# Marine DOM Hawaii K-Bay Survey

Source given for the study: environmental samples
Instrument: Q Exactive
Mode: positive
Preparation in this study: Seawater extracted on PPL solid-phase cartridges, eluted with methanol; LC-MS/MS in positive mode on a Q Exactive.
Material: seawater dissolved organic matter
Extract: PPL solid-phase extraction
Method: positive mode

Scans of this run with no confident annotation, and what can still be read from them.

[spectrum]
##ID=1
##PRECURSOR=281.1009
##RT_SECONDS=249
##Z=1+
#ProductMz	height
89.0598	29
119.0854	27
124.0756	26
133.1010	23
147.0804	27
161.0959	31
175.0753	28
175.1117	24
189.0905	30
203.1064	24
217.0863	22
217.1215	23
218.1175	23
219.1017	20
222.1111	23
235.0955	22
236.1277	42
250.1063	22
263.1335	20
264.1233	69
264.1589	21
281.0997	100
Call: Low-mass fragments fit 133.1010 C10H13+, 119.0854 C9H11+, 89.0598 C4H9O2+. Possible markers: 89.0598 (polyethylene glycol unit).

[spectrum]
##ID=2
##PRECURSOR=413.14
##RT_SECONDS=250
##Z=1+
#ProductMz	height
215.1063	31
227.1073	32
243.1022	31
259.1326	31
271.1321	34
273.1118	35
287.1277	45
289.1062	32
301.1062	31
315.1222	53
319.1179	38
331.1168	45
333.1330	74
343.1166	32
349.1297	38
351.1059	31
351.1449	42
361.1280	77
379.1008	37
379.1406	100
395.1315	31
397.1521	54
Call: Unassigned.

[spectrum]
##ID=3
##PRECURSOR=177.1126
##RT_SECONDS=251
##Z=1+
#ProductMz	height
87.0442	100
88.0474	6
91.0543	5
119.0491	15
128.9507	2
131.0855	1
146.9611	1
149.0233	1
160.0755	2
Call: Low-mass fragments fit 87.0442 C4H7O2+.

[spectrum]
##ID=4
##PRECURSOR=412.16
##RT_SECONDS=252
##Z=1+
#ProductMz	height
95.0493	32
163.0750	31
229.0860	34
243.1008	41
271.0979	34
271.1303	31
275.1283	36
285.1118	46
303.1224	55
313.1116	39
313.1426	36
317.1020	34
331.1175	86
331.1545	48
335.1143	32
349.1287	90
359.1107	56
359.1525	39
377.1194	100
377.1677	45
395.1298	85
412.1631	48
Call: Unassigned.

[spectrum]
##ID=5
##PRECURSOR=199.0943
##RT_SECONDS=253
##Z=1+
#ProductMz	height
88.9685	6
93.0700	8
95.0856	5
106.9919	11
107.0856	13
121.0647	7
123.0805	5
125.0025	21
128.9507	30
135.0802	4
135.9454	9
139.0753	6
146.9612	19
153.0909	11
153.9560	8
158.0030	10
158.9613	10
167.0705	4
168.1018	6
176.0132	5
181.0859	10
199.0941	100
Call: Not annotated.

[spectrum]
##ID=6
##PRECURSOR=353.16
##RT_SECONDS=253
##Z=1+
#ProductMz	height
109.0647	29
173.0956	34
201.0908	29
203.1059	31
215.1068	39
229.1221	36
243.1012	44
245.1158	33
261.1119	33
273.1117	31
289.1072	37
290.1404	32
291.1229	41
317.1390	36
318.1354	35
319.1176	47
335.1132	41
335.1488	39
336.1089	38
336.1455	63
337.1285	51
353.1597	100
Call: Likely calcium adduct ion: CaC12H29N2O7+. (p = 0.63)

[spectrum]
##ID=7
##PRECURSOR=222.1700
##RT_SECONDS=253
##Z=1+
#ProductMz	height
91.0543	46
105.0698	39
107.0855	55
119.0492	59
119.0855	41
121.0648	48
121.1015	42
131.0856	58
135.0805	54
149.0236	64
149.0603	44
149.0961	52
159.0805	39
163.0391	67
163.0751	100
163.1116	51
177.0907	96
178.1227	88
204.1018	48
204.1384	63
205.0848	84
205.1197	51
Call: Unknown.

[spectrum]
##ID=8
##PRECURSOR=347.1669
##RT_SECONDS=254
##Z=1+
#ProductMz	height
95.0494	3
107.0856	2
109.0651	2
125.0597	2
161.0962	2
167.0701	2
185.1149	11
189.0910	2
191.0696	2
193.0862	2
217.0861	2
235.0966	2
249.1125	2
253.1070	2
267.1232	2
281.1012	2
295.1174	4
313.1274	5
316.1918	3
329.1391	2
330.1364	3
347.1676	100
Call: Low-mass fragments fit 107.0856 C8H11+.

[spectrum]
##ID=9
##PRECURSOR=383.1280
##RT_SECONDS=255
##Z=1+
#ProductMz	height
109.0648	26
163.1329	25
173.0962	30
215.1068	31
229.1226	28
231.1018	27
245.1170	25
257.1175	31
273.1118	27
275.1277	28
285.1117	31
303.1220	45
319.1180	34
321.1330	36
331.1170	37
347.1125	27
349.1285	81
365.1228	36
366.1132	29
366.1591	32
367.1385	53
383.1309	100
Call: Likely metal adduct ion. (p = 0.66)

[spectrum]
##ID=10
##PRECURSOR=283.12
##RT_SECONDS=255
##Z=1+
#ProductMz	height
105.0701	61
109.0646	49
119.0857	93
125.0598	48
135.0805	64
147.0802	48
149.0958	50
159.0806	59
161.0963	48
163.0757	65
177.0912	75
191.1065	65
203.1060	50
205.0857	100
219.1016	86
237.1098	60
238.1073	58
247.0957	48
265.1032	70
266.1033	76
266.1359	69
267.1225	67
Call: Likely calcium adduct ion: CaC13H23O4+. (p = 0.61)

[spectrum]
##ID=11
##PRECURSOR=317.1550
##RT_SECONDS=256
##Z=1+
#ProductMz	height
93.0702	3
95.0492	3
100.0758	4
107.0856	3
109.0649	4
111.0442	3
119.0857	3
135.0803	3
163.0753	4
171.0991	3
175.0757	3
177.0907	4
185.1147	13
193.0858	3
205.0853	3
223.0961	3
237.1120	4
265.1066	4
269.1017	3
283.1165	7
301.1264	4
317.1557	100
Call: Low-mass fragments fit 119.0857 C9H11+, 107.0856 C8H11+, 93.0702 C7H9+.

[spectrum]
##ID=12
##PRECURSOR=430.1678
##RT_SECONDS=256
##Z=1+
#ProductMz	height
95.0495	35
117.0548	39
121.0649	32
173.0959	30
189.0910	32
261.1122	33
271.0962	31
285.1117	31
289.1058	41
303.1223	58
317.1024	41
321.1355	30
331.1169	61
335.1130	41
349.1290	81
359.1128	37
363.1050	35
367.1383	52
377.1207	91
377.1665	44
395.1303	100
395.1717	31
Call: Low-mass fragments fit 117.0548 C5H9O3+.

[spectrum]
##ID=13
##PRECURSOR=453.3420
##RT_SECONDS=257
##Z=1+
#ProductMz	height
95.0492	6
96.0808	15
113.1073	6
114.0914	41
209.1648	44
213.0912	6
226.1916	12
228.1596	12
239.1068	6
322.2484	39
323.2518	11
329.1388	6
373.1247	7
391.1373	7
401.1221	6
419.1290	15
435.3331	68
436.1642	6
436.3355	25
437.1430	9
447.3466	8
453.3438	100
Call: Low-mass fragments fit 113.1073 C6H13N2+, 96.0808 C6H10N+.

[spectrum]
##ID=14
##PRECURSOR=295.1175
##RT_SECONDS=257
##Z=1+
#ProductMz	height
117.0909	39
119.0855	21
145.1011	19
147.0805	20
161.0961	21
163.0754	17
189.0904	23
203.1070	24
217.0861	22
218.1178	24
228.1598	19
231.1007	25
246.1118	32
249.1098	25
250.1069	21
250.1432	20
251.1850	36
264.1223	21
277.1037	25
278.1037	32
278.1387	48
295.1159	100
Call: Low-mass fragments fit 145.1011 C11H13+, 119.0855 C9H11+.

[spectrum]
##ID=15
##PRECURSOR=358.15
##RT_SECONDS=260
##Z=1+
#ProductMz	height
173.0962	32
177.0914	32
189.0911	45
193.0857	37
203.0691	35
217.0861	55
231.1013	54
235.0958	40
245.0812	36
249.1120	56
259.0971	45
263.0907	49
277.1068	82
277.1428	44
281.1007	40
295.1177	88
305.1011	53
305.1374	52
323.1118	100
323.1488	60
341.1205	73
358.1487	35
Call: Unassigned.
